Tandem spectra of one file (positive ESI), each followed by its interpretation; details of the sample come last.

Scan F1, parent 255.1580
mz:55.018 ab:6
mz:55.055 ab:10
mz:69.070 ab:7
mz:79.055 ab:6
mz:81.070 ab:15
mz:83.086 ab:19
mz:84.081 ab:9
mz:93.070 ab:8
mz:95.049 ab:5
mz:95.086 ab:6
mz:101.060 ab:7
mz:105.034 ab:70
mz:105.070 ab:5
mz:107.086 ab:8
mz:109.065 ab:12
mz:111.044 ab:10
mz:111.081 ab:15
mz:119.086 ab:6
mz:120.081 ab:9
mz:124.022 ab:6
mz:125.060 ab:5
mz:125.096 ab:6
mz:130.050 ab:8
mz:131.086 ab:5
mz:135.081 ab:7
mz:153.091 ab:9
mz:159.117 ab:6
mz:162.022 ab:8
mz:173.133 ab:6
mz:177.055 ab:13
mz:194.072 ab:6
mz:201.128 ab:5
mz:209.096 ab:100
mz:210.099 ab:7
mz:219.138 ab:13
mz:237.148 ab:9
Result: Composition C14H23O4+; not identified further. Observed at 1.9 min.
Assigned peaks: 55.018: C3H3O+ | 55.055: C4H7+ | 69.070: C5H9+ | 79.055: C6H7+ | 81.070: C6H9+ | 83.086: C6H11+ | 93.070: C7H9+ | 95.049: C6H7O+ | 95.086: C7H11+ | 101.060: C5H9O2+ | 105.034: C7H5O+ | 105.070: C8H9+ | 107.086: C8H11+ | 109.065: C7H9O+ | 111.044: C6H7O2+ | 111.081: C7H11O+ | 119.086: C9H11+ | 125.060: C7H9O2+ | 125.096: C8H13O+ | 131.086: C10H11+ | 135.081: C9H11O+ | 153.091: C9H13O2+ | 159.117: C12H15+ | 173.133: C13H17+ | 201.128: C14H17O+ | 219.138: C14H19O2+ | 237.148: C14H21O3+

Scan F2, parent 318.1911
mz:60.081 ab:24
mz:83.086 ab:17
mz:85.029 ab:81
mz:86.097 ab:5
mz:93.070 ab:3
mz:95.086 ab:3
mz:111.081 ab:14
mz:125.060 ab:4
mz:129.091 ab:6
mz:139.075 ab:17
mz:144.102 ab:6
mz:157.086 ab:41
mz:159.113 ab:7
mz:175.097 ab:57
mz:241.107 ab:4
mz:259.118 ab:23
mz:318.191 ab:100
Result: Tentatively the lipid CAR 8:1;O2 (C15H27NO6, [M+H]+). Observed at 1.9 min.
Assigned peaks: 60.081: C3H10N+ | 83.086: C6H11+ | 85.029: C4H5O2+ | 86.097: C5H12N+ | 93.070: C7H9+ | 95.086: C7H11+ | 111.081: C7H11O+ | 125.060: C7H9O2+ | 129.091: C7H13O2+ | 139.075: C8H11O2+ | 144.102: C7H14NO2+ | 157.086: C8H13O3+ | 175.097: C8H15O4+ | 241.107: C12H17O5+ | 259.118: C12H19O6+ | 318.191: C15H28NO6+ precursor

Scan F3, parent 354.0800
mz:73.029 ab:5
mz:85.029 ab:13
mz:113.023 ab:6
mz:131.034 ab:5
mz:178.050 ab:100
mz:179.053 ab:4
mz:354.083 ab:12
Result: Ion C15H16NO9+, likely [M+H]+ of C15H15NO9; structure open. Likely class: Organooxygen compounds. Observed at 1.9 min.
Assigned peaks: 73.029: C3H5O2+ | 85.029: C4H5O2+ | 113.023: C5H5O3+ | 131.034: C5H7O4+ | 178.050: C9H8NO3+ | 354.083: C15H16NO9+ precursor

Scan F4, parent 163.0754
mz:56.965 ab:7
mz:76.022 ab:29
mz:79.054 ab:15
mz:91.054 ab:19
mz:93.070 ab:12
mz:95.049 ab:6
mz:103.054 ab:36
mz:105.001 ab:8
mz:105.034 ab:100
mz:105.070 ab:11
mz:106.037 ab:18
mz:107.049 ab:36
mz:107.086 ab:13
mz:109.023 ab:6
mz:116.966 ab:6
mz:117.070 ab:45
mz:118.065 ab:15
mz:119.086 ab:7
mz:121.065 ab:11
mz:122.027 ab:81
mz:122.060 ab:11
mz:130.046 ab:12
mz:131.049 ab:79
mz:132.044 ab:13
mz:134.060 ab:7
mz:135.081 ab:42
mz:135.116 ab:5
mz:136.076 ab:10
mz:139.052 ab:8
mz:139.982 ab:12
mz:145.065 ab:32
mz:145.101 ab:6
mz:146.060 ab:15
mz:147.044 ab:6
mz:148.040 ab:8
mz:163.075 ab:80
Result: Ion C10H11O2+, likely [M+H]+ of C10H10O2; structure open. Observed at 1.9 min.
Candidates for C10H10O2 [M+H]+, with the chance of each: Benzoylacetone, CC(=O)CC(=O)c1ccccc1 (10%) | beta-Dolabrin, C=C(C)c1cccc(O)c(=O)c1 (7%) | 6-(oxiran-2-yl)-2,3-dihydro-1-benzofuran, c1cc2c(cc1C1CO1)OCC2 (5%) | other (78%)
Assigned peaks: 79.054: C6H7+ | 91.054: C7H7+ | 93.070: C7H9+ | 95.049: C6H7O+ | 103.054: C8H7+ | 105.034: C7H5O+ | 105.070: C8H9+ | 107.049: C7H7O+ | 107.086: C8H11+ | 117.070: C9H9+ | 119.086: C9H11+ | 121.065: C8H9O+ | 131.049: C9H7O+ | 135.081: C9H11O+ | 145.065: C10H9O+ | 147.044: C9H7O2+ | 163.075: C10H11O2+ precursor

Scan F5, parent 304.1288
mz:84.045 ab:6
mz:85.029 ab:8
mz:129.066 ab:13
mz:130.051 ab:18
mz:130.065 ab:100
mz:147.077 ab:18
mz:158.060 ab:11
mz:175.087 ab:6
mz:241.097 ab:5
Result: Likely indol-3-ylacetylglutamine, NC(=O)CCC(NC(=O)Cc1c[nH]c2ccccc12)C(=O)O (C15H17N3O4, [M+H]+). Likely class: Carboxylic acids and derivatives. Observed at 1.9 min.
Candidates for C15H17N3O4 [M+H]+, with the chance of each: indol-3-ylacetylglutamine, NC(=O)CCC(NC(=O)Cc1c[nH]c2ccccc12)C(=O)O (72%) | other (28%)
Assigned peaks: 84.045: C4H6NO+ | 85.029: C4H5O2+ | 129.066: C5H9N2O2+ | 130.051: C5H8NO3+ | 130.065: C9H8N+ indolylmethyl (quinolinium) | 147.077: C5H11N2O3+ | 158.060: C10H8NO+ | 175.087: C10H11N2O+ | 241.097: C14H13N2O2+

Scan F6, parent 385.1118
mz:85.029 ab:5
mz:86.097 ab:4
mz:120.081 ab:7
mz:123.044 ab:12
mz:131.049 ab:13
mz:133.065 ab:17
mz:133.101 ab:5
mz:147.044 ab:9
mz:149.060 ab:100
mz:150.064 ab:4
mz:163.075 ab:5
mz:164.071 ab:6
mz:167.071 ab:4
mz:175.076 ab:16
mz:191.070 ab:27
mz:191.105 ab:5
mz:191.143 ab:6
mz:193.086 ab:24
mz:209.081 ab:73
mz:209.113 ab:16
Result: Losses from the precursor: C6H8O6 to 209.081. Fragments with one fitting formula: 133.101 C10H13+, 123.044 C7H7O2+, 120.081 C8H10N+. Ranked ion formulas (unconfirmed): C11H22N4O9P+ 0.38. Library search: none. Observed at 1.9 min.

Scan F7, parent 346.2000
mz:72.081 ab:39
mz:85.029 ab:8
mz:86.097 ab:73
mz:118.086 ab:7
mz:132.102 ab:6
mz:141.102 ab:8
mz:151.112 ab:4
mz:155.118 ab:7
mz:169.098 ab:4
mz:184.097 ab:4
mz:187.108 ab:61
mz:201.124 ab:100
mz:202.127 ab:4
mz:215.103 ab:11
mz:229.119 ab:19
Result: Fragments with one fitting formula: 155.118 C8H15N2O+, 132.102 C6H14NO2+, 118.086 C5H12NO2+, 86.097 C5H12N+, 85.029 C4H5O2+, 72.081 C4H10N+. Formula: undetermined. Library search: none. Observed at 1.9 min.

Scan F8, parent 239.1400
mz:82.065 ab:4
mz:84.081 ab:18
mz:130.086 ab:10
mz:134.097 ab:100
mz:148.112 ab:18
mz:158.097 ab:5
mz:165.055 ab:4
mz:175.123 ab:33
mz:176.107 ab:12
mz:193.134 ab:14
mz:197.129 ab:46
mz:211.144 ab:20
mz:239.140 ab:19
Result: Ion C12H19N2O3+, likely [M+H]+ of C12H18N2O3; structure open. Likely class: Carboxylic acids and derivatives. Observed at 2.0 min.
Candidates for C12H18N2O3 [M+H]+, with the chance of each: CC(=O)NC(CCCCn1cccc1)C(=O)O (in silico) (9%) | CC(=O)c1cccn1CCCCC(N)C(=O)O (in silico) (4%) | other (87%)
Assigned peaks: 82.065: C5H8N+ | 84.081: C5H10N+ | 130.086: C6H12NO2+ | 134.097: C9H12N+ | 148.112: C10H14N+ | 158.097: C11H12N+ | 165.055: C9H9O3+ | 175.123: C11H15N2+ | 176.107: C11H14NO+ | 193.134: C11H17N2O+ | 197.129: C10H17N2O2+ | 211.144: C11H19N2O2+ | 239.140: C12H19N2O3+ precursor

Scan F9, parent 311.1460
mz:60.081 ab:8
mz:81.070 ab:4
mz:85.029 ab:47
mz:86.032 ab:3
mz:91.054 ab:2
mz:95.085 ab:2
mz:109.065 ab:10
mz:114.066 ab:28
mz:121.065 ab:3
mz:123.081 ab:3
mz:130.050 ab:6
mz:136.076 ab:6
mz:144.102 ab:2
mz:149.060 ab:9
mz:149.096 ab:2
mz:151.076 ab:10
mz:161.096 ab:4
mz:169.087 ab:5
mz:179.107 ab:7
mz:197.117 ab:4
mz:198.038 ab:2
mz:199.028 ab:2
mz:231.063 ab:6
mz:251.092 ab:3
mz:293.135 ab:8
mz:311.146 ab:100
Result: Tentative composition C14H24NaO6+. A better scan would help confirm this. Observed at 2.0 min.
Assigned peaks: 81.070: C6H9+ | 85.029: C4H5O2+ | 91.054: C7H7+ | 95.085: C7H11+ | 109.065: C7H9O+ | 121.065: C8H9O+ | 123.081: C8H11O+ | 149.060: C9H9O2+ | 149.096: C10H13O+ | 151.076: C9H11O2+ | 161.096: C11H13O+ | 169.087: C9H13O3+ | 179.107: C11H15O2+ | 197.117: C11H17O3+ | 293.135: C14H22NaO5+ | 311.146: C14H24NaO6+ precursor

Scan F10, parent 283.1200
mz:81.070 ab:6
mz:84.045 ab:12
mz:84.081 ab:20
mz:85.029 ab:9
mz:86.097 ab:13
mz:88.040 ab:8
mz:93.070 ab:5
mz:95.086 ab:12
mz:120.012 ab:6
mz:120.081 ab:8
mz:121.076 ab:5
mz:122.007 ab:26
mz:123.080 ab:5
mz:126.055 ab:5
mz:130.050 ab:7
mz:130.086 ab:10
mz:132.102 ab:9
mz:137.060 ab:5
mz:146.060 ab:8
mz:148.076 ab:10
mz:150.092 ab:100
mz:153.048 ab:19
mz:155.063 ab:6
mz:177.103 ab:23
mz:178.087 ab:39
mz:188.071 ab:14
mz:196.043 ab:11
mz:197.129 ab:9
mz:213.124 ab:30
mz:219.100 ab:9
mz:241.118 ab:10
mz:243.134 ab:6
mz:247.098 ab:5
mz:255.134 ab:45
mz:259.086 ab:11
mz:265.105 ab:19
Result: Fragments with one fitting formula: 150.092 C9H12NO+, 130.086 C6H12NO2+, 126.055 C6H8NO2+, 121.076 C7H9N2+, 120.081 C8H10N+, 95.086 C7H11+, 88.040 C3H6NO2+, 86.097 C5H12N+, 85.029 C4H5O2+, 84.081 C5H10N+, 84.045 C4H6NO+, 81.070 C6H9+. Formula: undetermined. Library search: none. Observed at 2.0 min.

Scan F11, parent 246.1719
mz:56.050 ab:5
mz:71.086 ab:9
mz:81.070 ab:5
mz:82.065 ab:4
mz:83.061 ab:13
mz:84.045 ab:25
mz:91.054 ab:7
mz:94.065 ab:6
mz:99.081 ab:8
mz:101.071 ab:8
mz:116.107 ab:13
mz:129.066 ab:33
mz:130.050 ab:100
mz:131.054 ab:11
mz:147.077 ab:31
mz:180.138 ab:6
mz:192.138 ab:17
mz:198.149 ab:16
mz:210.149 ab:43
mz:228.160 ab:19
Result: Fragments with one fitting formula: 130.050 C5H8NO3+, 116.107 C6H14NO+, 99.081 C6H11O+, 84.045 C4H6NO+, 83.061 C4H7N2+, 71.086 C5H11+, 56.050 C3H6N+. Formula: undetermined. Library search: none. Observed at 2.0 min.

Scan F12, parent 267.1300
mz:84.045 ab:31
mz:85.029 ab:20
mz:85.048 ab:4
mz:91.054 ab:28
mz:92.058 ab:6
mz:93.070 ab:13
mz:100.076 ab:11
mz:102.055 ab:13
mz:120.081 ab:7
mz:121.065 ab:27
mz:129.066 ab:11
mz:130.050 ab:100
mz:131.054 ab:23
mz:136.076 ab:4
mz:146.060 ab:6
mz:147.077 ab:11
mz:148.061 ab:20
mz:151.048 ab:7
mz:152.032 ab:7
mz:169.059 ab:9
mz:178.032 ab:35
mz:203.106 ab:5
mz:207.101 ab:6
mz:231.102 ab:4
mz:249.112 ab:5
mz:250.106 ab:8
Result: Fragments with one fitting formula: 147.077 C5H11N2O3+, 130.050 C5H8NO3+, 129.066 C5H9N2O2+, 102.055 C4H8NO2+, 100.076 C5H10NO+, 93.070 C7H9+, 85.029 C4H5O2+, 84.045 C4H6NO+. Formula: undetermined. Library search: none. Observed at 2.0 min.

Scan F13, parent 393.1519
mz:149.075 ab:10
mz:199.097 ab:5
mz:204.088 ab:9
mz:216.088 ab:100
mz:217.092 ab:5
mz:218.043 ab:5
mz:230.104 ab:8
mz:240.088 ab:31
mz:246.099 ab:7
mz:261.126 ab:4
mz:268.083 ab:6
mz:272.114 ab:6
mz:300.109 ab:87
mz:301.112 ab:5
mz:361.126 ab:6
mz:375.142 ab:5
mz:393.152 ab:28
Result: Tentatively COC(=O)NC(C(=O)OC)C(O)Cc1c(C)nc2n(C)c3nc[nH]c3c(=O)n12 (C16H20N6O6, [M+H]+). Likely class: Carboxylic acids and derivatives. Observed at 2.0 min.
Candidates for C16H20N6O6 [M+H]+, with the chance of each: COC(=O)NC(C(=O)OC)C(O)Cc1c(C)nc2n(C)c3nc[nH]c3c(=O)n12 (66%) | COC(=O)NC(CC(O)c1c(C)nc2n(C)c3nc[nH]c3c(=O)n12)C(=O)OC (in silico) (3%) | other (31%)
Assigned peaks: 204.088: C9H10N5O+ | 216.088: C10H10N5O+ | 230.104: C11H12N5O+ | 246.099: C11H12N5O2+ | 300.109: C14H14N5O3+ | 361.126: C15H17N6O5+ | 375.142: C16H19N6O5+ | 393.152: C16H21N6O6+ precursor

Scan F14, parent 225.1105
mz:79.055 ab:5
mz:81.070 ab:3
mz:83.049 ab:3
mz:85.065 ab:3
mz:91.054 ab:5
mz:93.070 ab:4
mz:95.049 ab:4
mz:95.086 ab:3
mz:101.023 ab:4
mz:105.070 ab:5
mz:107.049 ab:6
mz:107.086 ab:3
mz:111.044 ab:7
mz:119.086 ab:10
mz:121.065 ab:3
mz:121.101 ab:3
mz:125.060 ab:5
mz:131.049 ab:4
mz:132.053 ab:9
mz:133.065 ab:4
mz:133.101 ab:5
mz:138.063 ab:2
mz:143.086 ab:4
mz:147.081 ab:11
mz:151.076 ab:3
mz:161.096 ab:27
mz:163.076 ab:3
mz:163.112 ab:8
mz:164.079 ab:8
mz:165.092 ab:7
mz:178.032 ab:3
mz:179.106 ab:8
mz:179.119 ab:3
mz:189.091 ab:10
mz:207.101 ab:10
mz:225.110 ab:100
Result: Ion C10H18NaO4+, likely [M+Na]+ of C10H18O4; structure open. This ion alone may not settle the call. Observed at 2.0 min.
Assigned peaks: 79.055: C6H7+ | 81.070: C6H9+ | 83.049: C5H7O+ | 85.065: C5H9O+ | 91.054: C7H7+ | 93.070: C7H9+ | 95.049: C6H7O+ | 95.086: C7H11+ | 101.023: C4H5O3+ | 105.070: C8H9+ | 107.049: C7H7O+ | 107.086: C8H11+ | 111.044: C6H7O2+ | 119.086: C9H11+ | 121.065: C8H9O+ | 121.101: C9H13+ | 125.060: C7H9O2+ | 133.065: C9H9O+ | 133.101: C10H13+ | 147.081: C10H11O+ | 151.076: C9H11O2+ | 165.092: C10H13O2+ | 225.110: C10H18NaO4+ precursor

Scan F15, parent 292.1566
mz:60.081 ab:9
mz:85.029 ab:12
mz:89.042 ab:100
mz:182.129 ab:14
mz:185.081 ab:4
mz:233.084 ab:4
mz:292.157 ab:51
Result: Tentative composition C13H26NO4S+. A better scan would help confirm this. Observed at 2.0 min.
Assigned peaks: 60.081: C3H10N+ | 85.029: C4H5O2+ | 89.042: C4H9S+ | 185.081: C9H13O4+ | 233.084: C10H17O4S+ | 292.157: C13H26NO4S+ precursor

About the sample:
Source: Homo sapiens
Instrument: Q Exactive
Sample: extract: methanol; method: C18 positive ESI, Q Exactive; material: urine; clinical group: healthy
Study: Amerindians UrbanizationGradient
